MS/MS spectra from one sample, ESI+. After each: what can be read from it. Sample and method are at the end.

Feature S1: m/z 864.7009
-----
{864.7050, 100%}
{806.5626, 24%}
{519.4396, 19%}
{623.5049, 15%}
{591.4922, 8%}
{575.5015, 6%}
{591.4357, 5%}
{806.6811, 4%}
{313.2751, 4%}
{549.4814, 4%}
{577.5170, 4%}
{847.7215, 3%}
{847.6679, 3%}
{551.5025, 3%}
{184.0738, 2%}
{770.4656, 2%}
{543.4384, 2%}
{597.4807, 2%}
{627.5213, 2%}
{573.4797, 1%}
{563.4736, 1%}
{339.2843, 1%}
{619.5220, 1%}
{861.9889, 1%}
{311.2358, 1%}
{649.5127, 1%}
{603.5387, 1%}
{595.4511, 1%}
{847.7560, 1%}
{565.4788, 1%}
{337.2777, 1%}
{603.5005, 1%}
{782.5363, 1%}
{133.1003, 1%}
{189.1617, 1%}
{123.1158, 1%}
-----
Ion formula probably C53H95NNaO6+. This ion alone may not settle the call. Eluted at 9.7 min.
Peaks:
  864.7050 C53H95NNaO6+ precursor
  603.5387 C39H71O4+
  591.4357 C37H60NaO4+
  313.2751 C19H37O3+
  184.0738 C10H11NNaO+

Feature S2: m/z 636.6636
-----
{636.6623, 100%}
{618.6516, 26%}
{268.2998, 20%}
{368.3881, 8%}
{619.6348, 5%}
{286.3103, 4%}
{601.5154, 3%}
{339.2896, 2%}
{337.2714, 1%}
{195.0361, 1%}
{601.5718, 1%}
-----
Tentatively N-[(2S,3R)-3-hydroxyoctadecan-2-yl]tetracosanamide, CCCCCCCCCCCCCCCCCCCCCCCC(=O)NC(C)C(O)CCCCCCCCCCCCCCC or a related isomer (C42H85NO2, [M+H]+). Eluted at 9.4 min.
Structure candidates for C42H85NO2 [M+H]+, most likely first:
  N-[(2S,3R)-3-hydroxyoctadecan-2-yl]tetracosanamide, CCCCCCCCCCCCCCCCCCCCCCCC(=O)NC(C)C(O)CCCCCCCCCCCCCCC: 0.53
  N-(1-hydroxyoctadecan-2-yl)tetracosanamide, CCCCCCCCCCCCCCCCCCCCCCCC(=O)NC(CO)CCCCCCCCCCCCCCCC: 0.05
  other: 0.42
Peaks:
  636.6623 C42H86NO2+ precursor
  618.6516 C42H84NO+ (H2O lost)
  368.3881 C24H50NO+
  286.3103 C18H40NO+
  268.2998 C18H38N+

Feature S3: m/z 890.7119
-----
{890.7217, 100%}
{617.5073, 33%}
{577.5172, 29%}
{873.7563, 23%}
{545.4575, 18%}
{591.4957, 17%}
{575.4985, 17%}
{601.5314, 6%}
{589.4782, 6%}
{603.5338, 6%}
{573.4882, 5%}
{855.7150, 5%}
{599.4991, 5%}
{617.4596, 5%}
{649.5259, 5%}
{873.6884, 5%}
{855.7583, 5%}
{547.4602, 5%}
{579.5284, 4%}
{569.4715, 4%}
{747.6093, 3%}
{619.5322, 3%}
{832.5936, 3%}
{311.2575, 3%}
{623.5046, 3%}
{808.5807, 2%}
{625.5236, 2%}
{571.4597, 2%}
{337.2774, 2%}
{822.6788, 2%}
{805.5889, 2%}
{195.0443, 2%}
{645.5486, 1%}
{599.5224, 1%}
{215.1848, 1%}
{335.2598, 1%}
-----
Composition C57H96NO6+; not identified further. Eluted at 9.8 min.

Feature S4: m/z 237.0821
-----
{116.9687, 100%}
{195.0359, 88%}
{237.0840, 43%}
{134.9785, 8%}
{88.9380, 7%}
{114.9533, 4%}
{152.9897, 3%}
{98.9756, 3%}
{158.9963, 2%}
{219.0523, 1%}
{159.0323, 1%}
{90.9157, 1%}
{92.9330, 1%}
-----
Likely calcium adduct ion: CaC8H21O3S+. Eluted at 9.8 min.

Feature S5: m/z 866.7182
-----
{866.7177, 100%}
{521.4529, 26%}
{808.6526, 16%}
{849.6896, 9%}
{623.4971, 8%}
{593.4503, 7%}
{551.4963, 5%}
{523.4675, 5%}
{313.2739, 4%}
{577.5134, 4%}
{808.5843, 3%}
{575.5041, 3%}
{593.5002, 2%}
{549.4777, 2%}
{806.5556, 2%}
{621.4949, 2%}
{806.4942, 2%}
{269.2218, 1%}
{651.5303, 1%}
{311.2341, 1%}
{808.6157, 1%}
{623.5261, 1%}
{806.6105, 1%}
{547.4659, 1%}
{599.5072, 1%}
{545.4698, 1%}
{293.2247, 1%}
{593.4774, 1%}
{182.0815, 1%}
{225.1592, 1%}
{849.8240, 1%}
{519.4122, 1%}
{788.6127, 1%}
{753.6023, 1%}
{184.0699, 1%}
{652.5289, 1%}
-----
Composition C55H96NO6+; not identified further. A better scan would help confirm this. Eluted at 9.9 min.

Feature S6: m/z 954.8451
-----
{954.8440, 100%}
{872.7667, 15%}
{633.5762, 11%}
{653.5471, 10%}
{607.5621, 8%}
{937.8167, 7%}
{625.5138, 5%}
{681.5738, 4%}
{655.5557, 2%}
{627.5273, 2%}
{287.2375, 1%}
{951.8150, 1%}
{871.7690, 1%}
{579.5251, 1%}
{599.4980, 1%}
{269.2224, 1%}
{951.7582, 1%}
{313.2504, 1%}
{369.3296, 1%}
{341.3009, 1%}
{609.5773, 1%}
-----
Composition C61H112NO6+; not identified further. A better scan would help confirm this. Eluted at 10.9 min.

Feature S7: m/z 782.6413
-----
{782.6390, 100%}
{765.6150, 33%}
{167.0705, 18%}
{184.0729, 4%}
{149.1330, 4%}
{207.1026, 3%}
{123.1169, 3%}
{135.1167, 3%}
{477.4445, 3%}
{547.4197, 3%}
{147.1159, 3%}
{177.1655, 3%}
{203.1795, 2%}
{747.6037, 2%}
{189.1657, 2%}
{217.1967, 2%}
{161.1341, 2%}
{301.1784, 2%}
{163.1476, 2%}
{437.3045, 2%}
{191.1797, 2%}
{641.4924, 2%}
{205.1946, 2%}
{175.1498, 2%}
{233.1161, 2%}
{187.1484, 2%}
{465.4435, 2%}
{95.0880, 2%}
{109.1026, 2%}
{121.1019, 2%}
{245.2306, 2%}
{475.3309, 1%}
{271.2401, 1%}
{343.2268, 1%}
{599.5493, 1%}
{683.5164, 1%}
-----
Fragments with one fitting formula: 163.1476 C12H19+, 149.1330 C11H17+, 135.1167 C10H15+, 123.1169 C9H15+. Eluted at 9.4 min.

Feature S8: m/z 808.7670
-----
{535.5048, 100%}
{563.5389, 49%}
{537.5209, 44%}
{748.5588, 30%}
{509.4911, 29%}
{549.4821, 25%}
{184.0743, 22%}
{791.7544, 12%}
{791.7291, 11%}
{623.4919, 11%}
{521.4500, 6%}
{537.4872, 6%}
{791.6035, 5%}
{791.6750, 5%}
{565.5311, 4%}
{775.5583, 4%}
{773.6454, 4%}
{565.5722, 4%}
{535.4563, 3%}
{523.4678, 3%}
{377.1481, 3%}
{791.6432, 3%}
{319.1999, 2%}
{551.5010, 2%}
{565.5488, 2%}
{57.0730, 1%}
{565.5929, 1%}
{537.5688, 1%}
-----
Composition C51H102NO5+; not identified further. A better scan would help confirm this. Eluted at 10.8 min.

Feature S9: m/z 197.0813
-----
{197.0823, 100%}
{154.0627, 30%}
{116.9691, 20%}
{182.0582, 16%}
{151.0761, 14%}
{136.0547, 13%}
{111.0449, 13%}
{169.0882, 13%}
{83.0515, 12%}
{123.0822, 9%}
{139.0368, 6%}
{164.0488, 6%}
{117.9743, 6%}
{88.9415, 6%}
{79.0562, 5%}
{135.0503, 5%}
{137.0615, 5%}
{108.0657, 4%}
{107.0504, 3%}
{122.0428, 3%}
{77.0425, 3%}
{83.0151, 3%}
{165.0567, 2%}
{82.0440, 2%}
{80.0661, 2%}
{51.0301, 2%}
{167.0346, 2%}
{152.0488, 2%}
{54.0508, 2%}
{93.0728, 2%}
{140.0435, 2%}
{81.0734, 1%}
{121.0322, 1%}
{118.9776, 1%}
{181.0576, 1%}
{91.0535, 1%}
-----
Ion formula probably C10H13O4+. The call may need more than this one scan. Eluted at 9.6 min.

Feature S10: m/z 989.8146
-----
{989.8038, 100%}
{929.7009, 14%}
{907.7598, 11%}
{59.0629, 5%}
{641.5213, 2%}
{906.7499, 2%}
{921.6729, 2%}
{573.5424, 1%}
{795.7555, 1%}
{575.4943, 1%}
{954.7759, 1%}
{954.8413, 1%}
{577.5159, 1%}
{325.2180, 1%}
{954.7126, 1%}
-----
Reads as siloxane background ion. A better scan would help confirm this. Eluted at 10.5 min.

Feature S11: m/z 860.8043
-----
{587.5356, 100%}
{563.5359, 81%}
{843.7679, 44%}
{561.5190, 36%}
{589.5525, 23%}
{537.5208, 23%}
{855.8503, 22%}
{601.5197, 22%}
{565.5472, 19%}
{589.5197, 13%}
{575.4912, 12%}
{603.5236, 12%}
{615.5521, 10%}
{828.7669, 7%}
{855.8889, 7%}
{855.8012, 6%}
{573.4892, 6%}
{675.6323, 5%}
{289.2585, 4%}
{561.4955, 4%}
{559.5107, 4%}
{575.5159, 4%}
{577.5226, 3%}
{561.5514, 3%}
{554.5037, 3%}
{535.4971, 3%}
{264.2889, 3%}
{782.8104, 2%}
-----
Ion formula probably C55H106NO5+. A better scan would help confirm this. Eluted at 10.9 min.

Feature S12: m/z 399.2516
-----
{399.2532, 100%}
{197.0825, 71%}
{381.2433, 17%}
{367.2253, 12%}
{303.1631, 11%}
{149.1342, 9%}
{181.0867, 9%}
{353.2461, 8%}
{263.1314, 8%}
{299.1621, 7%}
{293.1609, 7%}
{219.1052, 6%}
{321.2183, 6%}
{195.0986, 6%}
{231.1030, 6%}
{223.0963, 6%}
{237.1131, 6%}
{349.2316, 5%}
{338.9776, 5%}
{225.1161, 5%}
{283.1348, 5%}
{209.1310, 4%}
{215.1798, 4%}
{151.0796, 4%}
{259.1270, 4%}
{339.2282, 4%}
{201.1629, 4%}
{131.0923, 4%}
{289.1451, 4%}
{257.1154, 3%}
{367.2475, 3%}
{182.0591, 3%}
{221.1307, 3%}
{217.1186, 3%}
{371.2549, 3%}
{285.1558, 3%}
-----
Composition C25H35O4+; not identified further. Eluted at 9.5 min.

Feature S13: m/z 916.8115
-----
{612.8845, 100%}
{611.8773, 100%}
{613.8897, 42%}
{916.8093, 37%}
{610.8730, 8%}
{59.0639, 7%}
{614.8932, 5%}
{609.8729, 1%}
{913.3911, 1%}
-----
Ion formula probably C58H108NO6+. What was isolated is the M+2 isotope of that ion. Eluted at 10.5 min.

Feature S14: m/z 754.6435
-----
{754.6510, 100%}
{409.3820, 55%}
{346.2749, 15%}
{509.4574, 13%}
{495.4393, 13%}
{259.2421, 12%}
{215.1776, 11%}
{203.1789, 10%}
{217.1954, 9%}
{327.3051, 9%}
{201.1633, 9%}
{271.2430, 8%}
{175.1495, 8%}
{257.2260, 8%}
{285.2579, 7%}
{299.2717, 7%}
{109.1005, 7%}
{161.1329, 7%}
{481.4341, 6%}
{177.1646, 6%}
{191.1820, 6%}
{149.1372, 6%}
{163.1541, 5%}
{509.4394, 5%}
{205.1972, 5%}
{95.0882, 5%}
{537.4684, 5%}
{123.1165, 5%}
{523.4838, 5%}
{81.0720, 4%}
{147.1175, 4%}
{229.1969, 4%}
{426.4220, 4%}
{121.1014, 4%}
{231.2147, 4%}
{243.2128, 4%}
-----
Ion formula probably C52H84NO2+. Eluted at 9.8 min.
Peaks:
  754.6510 C52H84NO2+ precursor
  537.4684 C37H61O2+
  509.4574 C35H59NO+•
  409.3820 C30H49+
  346.2749 C22H36NO2+
  327.3051 C24H39+
  285.2579 C21H33+
  271.2430 C20H31+
  259.2421 C19H31+
  257.2260 C19H29+
  217.1954 C16H25+
  203.1789 C15H23+
  201.1633 C15H21+
  177.1646 C13H21+
  161.1329 C12H17+
  147.1175 C11H15+
  123.1165 C9H15+
  121.1014 C9H13+
  109.1005 C8H13+

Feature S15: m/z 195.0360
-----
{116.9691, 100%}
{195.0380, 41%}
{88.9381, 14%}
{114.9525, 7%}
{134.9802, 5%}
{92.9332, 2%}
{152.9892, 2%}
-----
Reads as inorganic or metal-containing ion. Eluted at 10.0 min.

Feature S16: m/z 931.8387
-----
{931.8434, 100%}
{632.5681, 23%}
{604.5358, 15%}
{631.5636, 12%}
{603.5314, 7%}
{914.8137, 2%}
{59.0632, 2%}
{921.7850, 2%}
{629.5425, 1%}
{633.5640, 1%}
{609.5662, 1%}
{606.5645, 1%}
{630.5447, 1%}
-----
Ion formula probably C58H111N2O6+. This ion alone may not settle the call. Eluted at 10.8 min.
Peaks:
  931.8434 C58H111N2O6+ precursor
  914.8137 C58H108NO6+ (NH3 lost)
  603.5314 C34H71N2O6+

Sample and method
Organism: Mus musculus
Run details: method: positive ion mode; genotype: db/m control; material: Kidney; health: control
Project: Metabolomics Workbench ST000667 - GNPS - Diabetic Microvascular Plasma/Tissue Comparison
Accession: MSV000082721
